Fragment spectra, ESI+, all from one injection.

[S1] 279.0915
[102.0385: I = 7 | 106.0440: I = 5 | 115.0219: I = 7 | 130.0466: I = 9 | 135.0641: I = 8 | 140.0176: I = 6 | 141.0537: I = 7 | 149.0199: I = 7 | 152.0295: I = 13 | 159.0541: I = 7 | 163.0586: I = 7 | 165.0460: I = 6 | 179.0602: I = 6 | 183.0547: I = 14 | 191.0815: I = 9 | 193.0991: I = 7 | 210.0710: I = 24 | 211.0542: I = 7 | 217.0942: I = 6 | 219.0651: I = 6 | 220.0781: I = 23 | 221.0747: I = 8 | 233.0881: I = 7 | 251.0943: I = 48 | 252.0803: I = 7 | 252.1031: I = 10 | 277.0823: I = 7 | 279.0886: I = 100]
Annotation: Mass differences fit HCN to 252.0803, CH2O2 to 233.0881. Ranked ion formulas (unconfirmed): C12H15N4O2S+, score 0.14. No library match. It comes off at 0.5 min.

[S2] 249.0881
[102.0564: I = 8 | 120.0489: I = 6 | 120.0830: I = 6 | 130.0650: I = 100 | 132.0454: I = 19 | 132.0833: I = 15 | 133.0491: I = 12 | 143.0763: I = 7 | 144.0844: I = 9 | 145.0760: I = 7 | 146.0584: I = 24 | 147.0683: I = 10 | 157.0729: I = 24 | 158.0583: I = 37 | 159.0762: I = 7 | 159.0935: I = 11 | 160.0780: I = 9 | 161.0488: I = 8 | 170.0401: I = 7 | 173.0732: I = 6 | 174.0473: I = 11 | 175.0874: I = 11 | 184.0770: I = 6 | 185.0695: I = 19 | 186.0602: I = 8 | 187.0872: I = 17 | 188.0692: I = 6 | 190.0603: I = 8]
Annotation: Mass differences fit C2H2O3 to 175.0874. Small ions: 102.0564 C4H8NO2+. Ranked ion formulas (unconfirmed): C12H13N2O4+, score 0.11. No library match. It comes off at 1.3 min.

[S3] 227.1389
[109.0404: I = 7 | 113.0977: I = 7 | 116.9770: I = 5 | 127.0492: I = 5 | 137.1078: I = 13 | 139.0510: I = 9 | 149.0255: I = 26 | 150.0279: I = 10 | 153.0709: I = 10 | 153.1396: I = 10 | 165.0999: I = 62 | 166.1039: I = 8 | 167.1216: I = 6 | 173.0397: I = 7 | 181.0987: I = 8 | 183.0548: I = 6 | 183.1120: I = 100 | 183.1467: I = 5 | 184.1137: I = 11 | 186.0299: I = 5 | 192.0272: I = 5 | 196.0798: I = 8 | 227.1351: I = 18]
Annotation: Small ions: 153.1396 C9H17N2+, 137.1078 C8H13N2+. No formula scored well. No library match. It comes off at 1.6 min.

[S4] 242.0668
[97.0284: I = 10 C5H5O2+ (C5H7NO4 lost) | 98.0272: I = 4 | 99.0099: I = 4 | 122.0404: I = 8 | 122.0584: I = 27 | 123.0673: I = 7 | 124.0260: I = 5 | 131.0622: I = 5 | 142.0430: I = 6 | 150.0539: I = 100 C8H8NO2+ (C2H4O4 lost) | 151.0534: I = 16 | 153.1076: I = 4 | 157.0605: I = 19 | 164.0610: I = 5 | 177.1007: I = 6 | 178.0149: I = 4 | 178.0480: I = 23 | 179.1160: I = 5 | 180.0990: I = 7 | 195.0934: I = 5 | 196.0605: I = 57 C9H10NO4+ (CH2O2 lost) | 197.0709: I = 4 | 199.0717: I = 5 | 224.0674: I = 5 | 235.0863: I = 4]
Annotation: Likely formula C10H11NO6 ([M+H]+, ion C10H12NO6+). (p = 0.78). It comes off at 2.3 min.
Candidates for C10H11NO6 [M+H]+, with the chance of each: COc1cc(CC(=O)O)c([N+](=O)[O-])cc1OC: 0.40 | COC1=CC(=O)C(NC(CO)C(=O)O)=CC1=O: 0.03 | other: 0.57

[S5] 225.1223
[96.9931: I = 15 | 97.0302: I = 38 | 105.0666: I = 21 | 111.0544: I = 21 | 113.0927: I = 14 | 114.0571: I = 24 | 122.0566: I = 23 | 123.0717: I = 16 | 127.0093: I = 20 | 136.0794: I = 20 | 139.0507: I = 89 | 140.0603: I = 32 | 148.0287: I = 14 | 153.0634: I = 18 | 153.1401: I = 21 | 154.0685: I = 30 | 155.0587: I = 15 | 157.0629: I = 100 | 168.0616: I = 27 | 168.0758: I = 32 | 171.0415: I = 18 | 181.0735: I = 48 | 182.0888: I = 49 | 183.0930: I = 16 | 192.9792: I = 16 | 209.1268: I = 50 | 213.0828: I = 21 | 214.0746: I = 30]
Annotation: Composition C11H17N2O3+; not identified further. This scan alone may not settle the call. Much of the strong signal is not assigned to this ion. It comes off at 2.4 min.

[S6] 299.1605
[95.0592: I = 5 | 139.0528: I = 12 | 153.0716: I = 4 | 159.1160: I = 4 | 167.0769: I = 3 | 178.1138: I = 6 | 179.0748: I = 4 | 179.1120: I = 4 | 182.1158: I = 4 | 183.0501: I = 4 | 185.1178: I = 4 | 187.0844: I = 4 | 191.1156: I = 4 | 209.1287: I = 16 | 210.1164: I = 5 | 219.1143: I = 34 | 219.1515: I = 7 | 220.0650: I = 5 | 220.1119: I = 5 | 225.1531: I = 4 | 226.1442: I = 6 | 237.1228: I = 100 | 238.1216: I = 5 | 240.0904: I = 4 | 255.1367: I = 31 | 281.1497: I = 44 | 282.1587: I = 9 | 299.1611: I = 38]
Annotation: Mass differences fit H2O to 281.1497. Ranked ion formulas (unconfirmed): C12H28O6P+, score 0.50; C14H23N2O5+, score 0.41. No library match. It comes off at 2.4 min.

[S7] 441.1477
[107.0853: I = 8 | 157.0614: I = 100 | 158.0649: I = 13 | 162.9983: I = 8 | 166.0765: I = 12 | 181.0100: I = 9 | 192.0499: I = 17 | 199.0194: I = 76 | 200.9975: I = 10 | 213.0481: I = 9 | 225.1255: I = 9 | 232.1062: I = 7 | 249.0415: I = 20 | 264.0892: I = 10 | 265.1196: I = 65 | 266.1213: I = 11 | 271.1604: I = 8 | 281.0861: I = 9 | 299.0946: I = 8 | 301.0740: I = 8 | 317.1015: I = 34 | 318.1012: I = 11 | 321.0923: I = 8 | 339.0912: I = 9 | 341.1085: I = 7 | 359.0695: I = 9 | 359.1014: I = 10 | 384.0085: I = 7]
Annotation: Ranked ion formulas (unconfirmed): C23H25N2O5S+, score 0.15. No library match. It comes off at 2.6 min.

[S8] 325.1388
[141.0184: I = 3 | 147.0893: I = 10 | 152.0620: I = 6 | 153.0666: I = 12 C7H9N2O2+ (C8H12O4 lost) | 163.0756: I = 3 | 168.0536: I = 4 | 173.0709: I = 10 C10H9N2O+ (C5H12O5 lost) | 175.0840: I = 6 | 182.0460: I = 4 C8H8NO4+ (C7H13NO2 lost) | 185.0593: I = 3 | 191.0816: I = 100 C10H11N2O2+ (C5H10O4 lost) | 192.0353: I = 3 | 192.0843: I = 14 | 193.0987: I = 4 | 203.0821: I = 3 | 225.0843: I = 3 | 228.0892: I = 4 | 229.0995: I = 4 | 232.9978: I = 4 | 233.0339: I = 9 | 233.0953: I = 5 | 234.0649: I = 3 | 235.1762: I = 3 | 251.0430: I = 9 | 263.1446: I = 5 | 280.1162: I = 5 C14H18NO5+ (CH3NO lost) | 307.1193: I = 6 | 323.1598: I = 3]
Annotation: [M+H]+ of C15H20N2O6; best candidate, uncertain: Quinoxalinedione + 2Methyl +, Cc1cc2[nH]c(=O)c(=O)n(CC(O)C(O)C(O)CO)c2cc1C. This scan alone may not settle the call. (p = 0.61). It comes off at 2.7 min.
Candidates for C15H20N2O6 [M+H]+, with the chance of each: Quinoxalinedione + 2Methyl +, Cc1cc2[nH]c(=O)c(=O)n(CC(O)C(O)C(O)CO)c2cc1C: 0.61 | other: 0.39

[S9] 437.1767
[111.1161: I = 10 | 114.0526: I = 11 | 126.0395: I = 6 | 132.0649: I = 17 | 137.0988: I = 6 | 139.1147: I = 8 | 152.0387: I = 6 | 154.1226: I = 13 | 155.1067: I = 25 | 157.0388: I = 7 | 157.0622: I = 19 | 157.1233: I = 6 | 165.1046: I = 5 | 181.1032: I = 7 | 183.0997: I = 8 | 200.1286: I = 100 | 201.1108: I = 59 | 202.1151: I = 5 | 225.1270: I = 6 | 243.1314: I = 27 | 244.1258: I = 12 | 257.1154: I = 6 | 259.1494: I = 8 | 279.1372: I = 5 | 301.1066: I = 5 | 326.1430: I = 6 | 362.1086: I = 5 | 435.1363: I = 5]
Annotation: Small ions: 157.1233 C9H17O2+, 132.0649 C5H10NO3+, 111.1161 C8H15+. No formula scored well. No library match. It comes off at 2.8 min.

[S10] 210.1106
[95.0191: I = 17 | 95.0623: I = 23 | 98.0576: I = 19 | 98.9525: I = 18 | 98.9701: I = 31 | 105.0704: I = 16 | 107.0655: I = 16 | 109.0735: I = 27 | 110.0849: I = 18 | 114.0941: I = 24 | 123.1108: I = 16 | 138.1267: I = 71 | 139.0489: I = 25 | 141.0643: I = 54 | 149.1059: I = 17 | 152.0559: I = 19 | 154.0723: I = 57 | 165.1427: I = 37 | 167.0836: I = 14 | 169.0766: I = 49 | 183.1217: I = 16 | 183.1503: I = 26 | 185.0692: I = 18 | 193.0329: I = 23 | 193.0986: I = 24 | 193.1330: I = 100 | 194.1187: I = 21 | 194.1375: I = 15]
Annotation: Tentative composition C11H16NO3+. This scan alone may not settle the call. Much of the strong signal is not assigned to this ion. It comes off at 2.8 min.

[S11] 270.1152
[95.0495: I = 8 C6H7O+ (C7H13NO2S lost) | 95.0852: I = 32 C7H11+ (C6H9NO3S lost) | 96.0852: I = 7 | 107.0862: I = 6 C8H11+ (C5H9NO3S lost) | 109.1023: I = 46 C8H13+ (C5H7NO3S lost) | 119.0844: I = 19 C9H11+ (C4H9NO3S lost) | 121.1023: I = 6 C9H13+ (C4H7NO3S lost) | 123.0254: I = 7 C7H7S+ (C6H13NO3 lost) | 132.0099: I = 7 C4H6NO2S+ (C9H14O lost) | 134.0264: I = 8 C4H8NO2S+ (C9H12O lost) | 137.0941: I = 15 | 149.0441: I = 11 | 151.0575: I = 24 C9H11S+ (C4H9NO3 lost) | 151.1121: I = 7 C10H15O+ (C3H5NO2S lost) | 152.0546: I = 6 | 157.0595: I = 13 | 163.0537: I = 7 | 181.0673: I = 6 C10H13OS+ (C3H7NO2 lost) | 193.0385: I = 7 | 195.0478: I = 8 C10H11O2S+ (C3H9NO lost) | 195.0915: I = 13 | 206.0983: I = 10 C12H16NS+ (CH2O2 + H2O lost) | 223.0773: I = 9 C12H15O2S+ (CH5NO lost) | 224.1096: I = 34 C12H18NOS+ (CH2O2 lost) | 241.0916: I = 15 | 251.1398: I = 6 | 252.1044: I = 28 C13H18NO2S+ (H2O lost) | 270.1157: I = 100 C13H20NO3S+ precursor]
Annotation: Tentative composition C13H20NO3S+. (p = 0.56). It comes off at 3.0 min.

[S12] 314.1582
[96.0442: I = 11 C5H6NO+ | 110.0603: I = 6 C6H8NO+ | 124.0753: I = 11 C7H10NO+ (C8H14O5 lost) | 150.0538: I = 6 C8H8NO2+ (C7H16O4 lost) | 164.1094: I = 6 | 167.1089: I = 6 | 187.0872: I = 7 | 192.1376: I = 18 C12H18NO+ (C3H6O5 lost) | 196.1332: I = 19 C11H18NO2+ (C4H6O4 lost) | 198.1488: I = 29 C11H20NO2+ (C4H4O4 lost) | 199.1332: I = 12 C11H19O3+ (C4H5NO3 lost) | 202.1256: I = 6 | 204.1357: I = 7 | 208.1286: I = 12 | 210.1479: I = 45 C12H20NO2+ (C3H4O4 lost) | 211.1496: I = 8 | 220.1317: I = 32 C13H18NO2+ (C2H6O4 lost) | 221.1340: I = 11 | 222.1593: I = 6 | 238.1419: I = 100 C13H20NO3+ (C2H4O3 lost) | 239.1735: I = 19 | 250.1408: I = 19 | 251.1458: I = 6 | 256.1563: I = 11 C13H22NO4+ (C2H2O2 lost) | 266.1221: I = 8 | 268.1608: I = 7 | 269.1652: I = 9 | 296.1514: I = 7 C15H22NO5+ (H2O lost)]
Annotation: Likely formula C15H23NO6 ([M+H]+, ion C15H24NO6+). (p = 0.71). It comes off at 3.0 min.
Candidates for C15H23NO6 [M+H]+, with the chance of each: CC(C)C(C)(CC(C)(C#N)CCC(=O)O)C(=O)OCC(=O)O: 0.23 | other: 0.77

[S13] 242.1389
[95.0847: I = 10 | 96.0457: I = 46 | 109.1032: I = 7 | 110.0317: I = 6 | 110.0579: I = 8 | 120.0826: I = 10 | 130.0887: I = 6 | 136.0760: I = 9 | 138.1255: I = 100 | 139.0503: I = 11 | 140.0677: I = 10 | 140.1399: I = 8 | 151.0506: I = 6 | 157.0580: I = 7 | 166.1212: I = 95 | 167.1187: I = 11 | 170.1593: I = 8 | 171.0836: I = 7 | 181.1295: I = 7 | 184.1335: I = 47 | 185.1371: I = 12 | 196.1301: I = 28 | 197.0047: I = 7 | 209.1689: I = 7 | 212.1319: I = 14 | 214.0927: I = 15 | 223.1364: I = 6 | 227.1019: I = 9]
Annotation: Likely formula C12H19NO4 ([M+H]+, ion C12H20NO4+). It comes off at 3.1 min.

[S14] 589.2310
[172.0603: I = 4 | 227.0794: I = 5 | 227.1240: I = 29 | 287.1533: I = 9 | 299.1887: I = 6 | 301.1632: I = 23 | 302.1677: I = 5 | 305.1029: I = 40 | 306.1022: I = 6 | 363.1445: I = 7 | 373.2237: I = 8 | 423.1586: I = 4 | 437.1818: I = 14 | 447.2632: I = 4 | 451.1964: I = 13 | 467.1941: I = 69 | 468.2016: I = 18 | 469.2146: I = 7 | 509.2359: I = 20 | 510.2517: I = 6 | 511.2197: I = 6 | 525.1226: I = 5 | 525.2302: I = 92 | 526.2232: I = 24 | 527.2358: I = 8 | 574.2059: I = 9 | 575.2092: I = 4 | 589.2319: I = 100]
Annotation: Ranked ion formulas (unconfirmed): C28H37N4O8S+, score 0.10. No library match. It comes off at 3.1 min.

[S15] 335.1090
[105.0723: I = 4 | 119.0862: I = 100 C9H11+ | 120.0718: I = 6 | 120.0900: I = 10 | 121.0930: I = 4 | 131.0429: I = 5 | 136.0841: I = 5 | 141.0188: I = 5 C6H5O4+ (C9H15NaO3 lost) | 143.0874: I = 3 | 159.0382: I = 4 | 165.0924: I = 3 | 174.0898: I = 3 | 181.0163: I = 6 | 199.0232: I = 21 | 208.0849: I = 4 | 209.0830: I = 3 | 211.0078: I = 3 | 211.1223: I = 3 | 217.0322: I = 37 | 218.0283: I = 6 | 227.0567: I = 3 | 257.1625: I = 3 | 288.1355: I = 3 | 291.1204: I = 3 | 292.1488: I = 3 | 316.1543: I = 3 | 333.1214: I = 4 | 333.1815: I = 3]
Annotation: Tentative composition C15H20NaO7+. (p = 0.52). It comes off at 3.2 min.

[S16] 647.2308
[119.0853: I = 15 C9H11+ | 120.0912: I = 3 | 157.0118: I = 1 | 159.0805: I = 5 C11H11O+ | 163.0026: I = 2 | 181.0135: I = 1 | 199.0217: I = 29 C6H8NaO6+ | 217.0317: I = 100 C6H10NaO7+ | 218.0349: I = 9 | 250.9976: I = 1 | 333.1297: I = 3 | 334.1362: I = 1 | 335.0261: I = 1 | 335.1101: I = 25 | 336.1061: I = 5 | 337.1480: I = 1 | 379.1297: I = 2]
Annotation: Tentative composition C30H40NaO14+. (p = 0.70). It comes off at 3.2 min.
Candidates for C15H20O7 [2M+Na]+, with the chance of each: CC(C)(OC1OC(C(=O)O)C(O)C(O)C1O)c1ccccc1: 0.21 | Cc1ccc(C(C)OC2OC(C(=O)O)C(O)C(O)C2O)cc1 (in silico): 0.03 | other: 0.76

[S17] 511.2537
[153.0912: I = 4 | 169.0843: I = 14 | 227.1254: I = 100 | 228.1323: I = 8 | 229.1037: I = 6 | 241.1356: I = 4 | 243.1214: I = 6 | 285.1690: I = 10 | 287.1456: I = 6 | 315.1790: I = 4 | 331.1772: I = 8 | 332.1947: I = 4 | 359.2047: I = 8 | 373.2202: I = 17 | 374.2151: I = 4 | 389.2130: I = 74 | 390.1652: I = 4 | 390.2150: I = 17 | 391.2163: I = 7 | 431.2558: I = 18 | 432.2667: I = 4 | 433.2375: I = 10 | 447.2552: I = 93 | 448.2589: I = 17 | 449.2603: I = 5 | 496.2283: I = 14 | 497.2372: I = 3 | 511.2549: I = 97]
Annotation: Ranked ion formulas (unconfirmed): C27H35N4O6+, score 0.16. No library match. It comes off at 3.3 min.

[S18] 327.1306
[109.1042: I = 18 | 126.0210: I = 6 | 135.1131: I = 6 | 138.0948: I = 6 | 139.0581: I = 6 | 152.0612: I = 23 | 153.0667: I = 17 | 154.0669: I = 7 | 159.0333: I = 6 | 162.0529: I = 8 C7H9NNaO2+ (C9H11NO2 lost) | 164.0727: I = 18 | 168.0593: I = 6 | 180.0186: I = 7 | 180.0629: I = 100 C7H11NNaO3+ (C9H9NO lost) | 181.0730: I = 7 C10H10N2Na+ (C6H10O4 lost) | 182.0823: I = 6 C9H12NO3+ (C7H8NNaO lost) | 184.0988: I = 6 | 209.0681: I = 9 C11H10N2NaO+ (C5H10O3 lost) | 215.0300: I = 9 C10H8NaO4+ (C6H12N2 lost) | 223.1182: I = 7 | 227.0816: I = 7 C13H11N2O2+ (C3H9NaO2 lost) | 228.0913: I = 8 | 233.0366: I = 32 | 234.0378: I = 7 | 251.0458: I = 21 | 266.1383: I = 7 | 307.1978: I = 8 | 327.1325: I = 39 C16H20N2NaO4+ precursor]
Annotation: Tentative composition C16H20N2NaO4+. (p = 0.66). It comes off at 3.3 min.

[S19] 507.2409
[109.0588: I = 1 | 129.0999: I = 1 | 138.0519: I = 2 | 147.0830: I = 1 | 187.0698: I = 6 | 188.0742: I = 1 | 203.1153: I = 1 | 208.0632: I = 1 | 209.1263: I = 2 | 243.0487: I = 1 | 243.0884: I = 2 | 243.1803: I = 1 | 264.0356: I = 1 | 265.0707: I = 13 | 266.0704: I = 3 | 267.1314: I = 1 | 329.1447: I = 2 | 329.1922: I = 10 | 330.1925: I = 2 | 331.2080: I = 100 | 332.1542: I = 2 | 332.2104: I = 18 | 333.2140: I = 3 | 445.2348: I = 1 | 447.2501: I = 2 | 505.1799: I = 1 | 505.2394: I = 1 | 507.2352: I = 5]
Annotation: Tentative composition C25H40NaO7S+. This ion alone may not settle the call. (p = 0.72). It comes off at 3.4 min.

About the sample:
Source given for the study: animalia
Instrument: maXis
Preparation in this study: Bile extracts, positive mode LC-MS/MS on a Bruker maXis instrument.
Material: bile
Method: positive mode LC-MS/MS, maXis
Study: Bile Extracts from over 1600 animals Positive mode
